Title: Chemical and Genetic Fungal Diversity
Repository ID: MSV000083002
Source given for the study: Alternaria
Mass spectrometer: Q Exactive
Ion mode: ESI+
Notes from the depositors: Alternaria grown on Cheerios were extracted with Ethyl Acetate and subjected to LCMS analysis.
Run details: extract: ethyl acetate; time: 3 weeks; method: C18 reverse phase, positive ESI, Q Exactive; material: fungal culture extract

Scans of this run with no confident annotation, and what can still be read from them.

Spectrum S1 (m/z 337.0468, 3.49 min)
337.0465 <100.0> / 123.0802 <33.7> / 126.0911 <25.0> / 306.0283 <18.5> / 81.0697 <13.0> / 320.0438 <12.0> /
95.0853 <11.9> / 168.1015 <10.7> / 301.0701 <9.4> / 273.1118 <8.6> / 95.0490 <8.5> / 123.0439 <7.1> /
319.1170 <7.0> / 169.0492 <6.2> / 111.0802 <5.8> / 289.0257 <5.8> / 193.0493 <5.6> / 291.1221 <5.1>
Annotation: Precursor loses HCl to 301.0701. By mass alone: 169.0492 C8H9O4+, 126.0911 C7H12NO+, 123.0802 C8H11O+, 123.0439 C7H7O2+, 111.0802 C7H11O+, 95.0853 C7H11+, 95.0490 C6H7O+, 81.0697 C6H9+. No formula scored well. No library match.

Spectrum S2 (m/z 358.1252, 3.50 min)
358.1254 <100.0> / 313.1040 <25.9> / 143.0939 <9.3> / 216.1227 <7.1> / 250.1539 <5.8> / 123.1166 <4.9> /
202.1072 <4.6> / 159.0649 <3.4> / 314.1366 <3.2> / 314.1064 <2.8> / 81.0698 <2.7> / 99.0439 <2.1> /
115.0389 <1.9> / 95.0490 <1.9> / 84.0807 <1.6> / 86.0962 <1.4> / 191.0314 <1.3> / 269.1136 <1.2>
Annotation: C17H21NNaO6+; most likely C17H21NO6 as [M+Na]+. No structure assigned. A better scan would help confirm this.
Peak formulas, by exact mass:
- 81.0698 C6H9+
- 84.0807 C5H10N+
- 86.0962 C5H12N+
- 95.0490 C6H7O+
- 99.0439 C5H7O2+
- 115.0389 C5H7O3+
- 123.1166 C9H15+
- 159.0649 C7H11O4+
- 191.0314 C8H8NaO4+
- 202.1072 C9H16NO4+
- 216.1227 C10H18NO4+
- 269.1136 C15H18NaO3+
- 313.1040 C16H18NaO5+
- 314.1366 C16H21NNaO4+
- 358.1254 precursor

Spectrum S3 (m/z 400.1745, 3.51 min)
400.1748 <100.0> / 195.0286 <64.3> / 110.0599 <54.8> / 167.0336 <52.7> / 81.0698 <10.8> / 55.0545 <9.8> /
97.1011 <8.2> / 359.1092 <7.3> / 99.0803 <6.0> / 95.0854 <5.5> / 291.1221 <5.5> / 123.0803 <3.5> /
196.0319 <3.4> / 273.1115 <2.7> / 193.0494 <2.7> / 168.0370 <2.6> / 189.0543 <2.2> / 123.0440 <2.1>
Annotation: C22H26NO6+; most likely C22H25NO6 as [M+H]+. No structure assigned. Likely class: Macrolides and analogues.
Peak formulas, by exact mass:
- 55.0545 C4H7+
- 81.0698 C6H9+
- 95.0854 C7H11+
- 97.1011 C7H13+
- 99.0803 C6H11O+
- 110.0599 C6H8NO+
- 123.0803 C8H11O+
- 167.0336 C8H7O4+
- 193.0494 C10H9O4+
- 195.0286 C9H7O5+
- 273.1115 C16H17O4+
- 291.1221 C16H19O5+
- 400.1748 precursor

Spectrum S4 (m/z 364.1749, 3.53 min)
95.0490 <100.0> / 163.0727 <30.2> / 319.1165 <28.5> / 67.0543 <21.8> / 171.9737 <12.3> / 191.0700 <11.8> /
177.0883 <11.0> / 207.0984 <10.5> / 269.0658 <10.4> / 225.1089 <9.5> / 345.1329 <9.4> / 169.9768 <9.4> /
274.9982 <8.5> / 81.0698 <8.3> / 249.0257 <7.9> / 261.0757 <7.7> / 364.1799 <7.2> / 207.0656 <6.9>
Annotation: Tentative composition C19H26NO6+.
Peak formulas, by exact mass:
- 67.0543 C5H7+
- 81.0698 C6H9+
- 95.0490 C6H7O+
- 191.0700 C11H11O3+
- 207.0656 C11H11O4+
- 261.0757 C14H13O5+
- 319.1165 C17H19O6+

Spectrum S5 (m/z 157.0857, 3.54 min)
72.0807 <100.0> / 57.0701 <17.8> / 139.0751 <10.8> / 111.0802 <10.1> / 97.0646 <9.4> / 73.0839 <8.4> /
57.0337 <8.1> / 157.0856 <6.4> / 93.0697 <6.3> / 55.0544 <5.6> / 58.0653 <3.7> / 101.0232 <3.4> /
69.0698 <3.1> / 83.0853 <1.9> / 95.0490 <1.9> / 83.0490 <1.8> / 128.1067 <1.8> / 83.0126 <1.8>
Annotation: C8H13O3+; most likely C8H12O3 as [M+H]+. No structure assigned. Much of the strong signal is not assigned to this ion.

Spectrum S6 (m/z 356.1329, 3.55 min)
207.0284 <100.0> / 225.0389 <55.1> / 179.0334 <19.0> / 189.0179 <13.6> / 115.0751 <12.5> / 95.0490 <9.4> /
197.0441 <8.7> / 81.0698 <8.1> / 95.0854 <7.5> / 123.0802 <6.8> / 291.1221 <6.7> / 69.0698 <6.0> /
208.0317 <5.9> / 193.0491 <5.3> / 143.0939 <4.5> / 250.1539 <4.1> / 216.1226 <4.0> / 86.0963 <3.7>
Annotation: Tentative composition C16H22NO8+. A better scan would help confirm this.
Peak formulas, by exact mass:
- 69.0698 C5H9+
- 81.0698 C6H9+
- 95.0490 C6H7O+
- 95.0854 C7H11+
- 115.0751 C6H11O2+
- 123.0802 C8H11O+
- 179.0334 C9H7O4+
- 193.0491 C10H9O4+
- 197.0441 C9H9O5+
- 207.0284 C10H7O5+
- 216.1226 C10H18NO4+
- 225.0389 C10H9O6+

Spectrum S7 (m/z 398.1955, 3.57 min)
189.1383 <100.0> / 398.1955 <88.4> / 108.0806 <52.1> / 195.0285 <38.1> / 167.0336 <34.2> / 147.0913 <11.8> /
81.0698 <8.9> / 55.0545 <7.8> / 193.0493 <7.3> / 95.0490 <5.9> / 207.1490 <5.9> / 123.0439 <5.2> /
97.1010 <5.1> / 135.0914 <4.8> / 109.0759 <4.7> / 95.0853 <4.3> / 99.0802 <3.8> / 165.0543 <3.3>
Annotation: By mass alone: 147.0913 C9H11N2+, 123.0439 C7H7O2+, 108.0806 C7H10N+, 97.1010 C7H13+, 95.0490 C6H7O+, 81.0698 C6H9+, 55.0545 C4H7+. No formula scored well. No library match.

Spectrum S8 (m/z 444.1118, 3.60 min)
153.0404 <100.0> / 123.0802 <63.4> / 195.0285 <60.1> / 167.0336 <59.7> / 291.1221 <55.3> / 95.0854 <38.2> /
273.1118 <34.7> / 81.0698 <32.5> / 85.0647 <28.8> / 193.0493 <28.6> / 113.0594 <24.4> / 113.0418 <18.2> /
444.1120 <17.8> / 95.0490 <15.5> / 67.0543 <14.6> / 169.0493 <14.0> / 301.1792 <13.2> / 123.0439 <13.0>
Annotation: By mass alone: 169.0493 C8H9O4+, 123.0802 C8H11O+, 123.0439 C7H7O2+, 113.0594 C6H9O2+, 95.0854 C7H11+, 95.0490 C6H7O+, 85.0647 C5H9O+, 81.0698 C6H9+, 67.0543 C5H7+. No formula scored well. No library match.

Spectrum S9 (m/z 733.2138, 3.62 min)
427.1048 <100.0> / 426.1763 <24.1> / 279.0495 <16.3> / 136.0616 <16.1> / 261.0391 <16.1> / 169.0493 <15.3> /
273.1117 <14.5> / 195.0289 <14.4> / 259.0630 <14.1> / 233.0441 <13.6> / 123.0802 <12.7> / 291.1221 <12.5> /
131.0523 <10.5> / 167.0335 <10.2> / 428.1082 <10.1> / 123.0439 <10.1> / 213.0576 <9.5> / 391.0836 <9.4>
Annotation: By mass alone: 169.0493 C8H9O4+, 136.0616 C5H6N5+, 123.0802 C8H11O+, 123.0439 C7H7O2+. Possible markers: 136.0616 (protonated adenine). No formula scored well. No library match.

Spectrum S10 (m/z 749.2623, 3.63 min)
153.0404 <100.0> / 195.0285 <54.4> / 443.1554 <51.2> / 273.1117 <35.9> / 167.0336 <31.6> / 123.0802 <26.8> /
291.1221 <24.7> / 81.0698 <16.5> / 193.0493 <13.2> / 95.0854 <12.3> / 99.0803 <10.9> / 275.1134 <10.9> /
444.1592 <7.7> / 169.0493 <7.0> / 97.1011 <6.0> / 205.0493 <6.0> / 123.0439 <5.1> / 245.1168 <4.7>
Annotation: By mass alone: 169.0493 C8H9O4+, 123.0802 C8H11O+, 123.0439 C7H7O2+, 99.0803 C6H11O+, 97.1011 C7H13+, 95.0854 C7H11+, 81.0698 C6H9+. No formula scored well. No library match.

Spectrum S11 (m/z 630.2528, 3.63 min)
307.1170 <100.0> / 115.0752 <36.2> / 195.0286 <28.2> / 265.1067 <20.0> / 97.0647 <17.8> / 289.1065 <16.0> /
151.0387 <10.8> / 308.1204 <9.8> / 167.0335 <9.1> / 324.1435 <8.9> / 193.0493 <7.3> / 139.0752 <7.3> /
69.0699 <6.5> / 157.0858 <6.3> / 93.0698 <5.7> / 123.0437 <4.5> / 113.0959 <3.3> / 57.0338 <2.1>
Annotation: Formula candidates: C32H40NO12+, score 0.52. Assuming C32H40NO12+: fragments: 324.1435 C16H22NO6+, 307.1170 C16H19O6+, 289.1065 C16H17O5+, 265.1067 C14H17O5+, 195.0286 C9H7O5+, 193.0493 C10H9O4+, 167.0335 C8H7O4+, 157.0858 C8H13O3+, 151.0387 C8H7O3+, 139.0752 C8H11O2+, 123.0437 C7H7O2+, 115.0752 C6H11O2+, 97.0647 C6H9O+, 93.0698 C7H9+, 69.0699 C5H9+. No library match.

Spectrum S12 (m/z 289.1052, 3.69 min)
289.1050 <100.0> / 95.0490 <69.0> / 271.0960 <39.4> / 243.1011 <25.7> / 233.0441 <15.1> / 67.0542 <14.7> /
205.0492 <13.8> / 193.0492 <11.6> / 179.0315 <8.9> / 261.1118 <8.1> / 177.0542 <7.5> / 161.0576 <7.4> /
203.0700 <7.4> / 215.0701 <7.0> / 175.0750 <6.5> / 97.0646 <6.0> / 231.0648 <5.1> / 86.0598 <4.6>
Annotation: Tentative composition C14H18NaO5+. A better scan would help confirm this.
Peak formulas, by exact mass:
- 67.0542 C5H7+
- 95.0490 C6H7O+
- 97.0646 C6H9O+
- 161.0576 C8H10NaO2+
- 175.0750 C11H11O2+
- 177.0542 C10H9O3+
- 179.0315 C7H8NaO4+
- 193.0492 C10H9O4+
- 203.0700 C12H11O3+
- 205.0492 C11H9O4+
- 215.0701 C13H11O3+
- 289.1050 precursor

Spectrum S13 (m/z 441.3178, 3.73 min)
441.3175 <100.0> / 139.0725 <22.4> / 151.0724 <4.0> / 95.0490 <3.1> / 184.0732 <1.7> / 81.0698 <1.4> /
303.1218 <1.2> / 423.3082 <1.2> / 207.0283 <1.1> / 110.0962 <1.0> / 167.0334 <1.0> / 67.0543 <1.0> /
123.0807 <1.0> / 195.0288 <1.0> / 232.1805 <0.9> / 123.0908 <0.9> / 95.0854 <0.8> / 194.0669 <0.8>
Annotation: By mass alone: 95.0490 C6H7O+, 81.0698 C6H9+. Formula candidates: C23H46NaO6+, score 0.25. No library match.

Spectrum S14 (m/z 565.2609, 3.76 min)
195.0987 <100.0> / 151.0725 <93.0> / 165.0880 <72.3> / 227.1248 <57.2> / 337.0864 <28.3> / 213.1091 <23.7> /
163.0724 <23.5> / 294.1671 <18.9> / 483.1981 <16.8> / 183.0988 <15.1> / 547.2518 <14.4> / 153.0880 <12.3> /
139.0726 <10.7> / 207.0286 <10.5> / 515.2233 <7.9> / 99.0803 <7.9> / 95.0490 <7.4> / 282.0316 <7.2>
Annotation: Precursor loses H2O to 547.2518. Formula candidates: C27H42NaO11+, score 0.53. If right, neutral C27H42O11, [M+Na]+. Assuming C27H42NaO11+: assigned ions: 547.2518 C27H40NaO10+, 227.1248 C10H20NaO4+, 213.1091 C9H18NaO4+, 207.0286 C10H7O5+, 195.0987 C9H16NaO3+, 183.0988 C8H16NaO3+, 165.0880 C8H14NaO2+, 163.0724 C8H12NaO2+, 153.0880 C7H14NaO2+, 151.0725 C7H12NaO2+, 139.0726 C6H12NaO2+, 99.0803 C6H11O+, 95.0490 C6H7O+. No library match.

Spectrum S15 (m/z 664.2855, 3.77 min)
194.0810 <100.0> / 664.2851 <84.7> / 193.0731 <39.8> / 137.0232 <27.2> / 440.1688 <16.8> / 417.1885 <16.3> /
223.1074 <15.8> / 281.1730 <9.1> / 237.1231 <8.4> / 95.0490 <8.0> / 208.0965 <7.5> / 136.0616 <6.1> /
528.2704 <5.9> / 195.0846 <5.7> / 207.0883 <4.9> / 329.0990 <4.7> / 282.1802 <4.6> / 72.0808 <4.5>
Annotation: By mass alone: 136.0616 C5H6N5+, 95.0490 C6H7O+. Formula candidates: C35H42N3O10+, score 0.45. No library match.
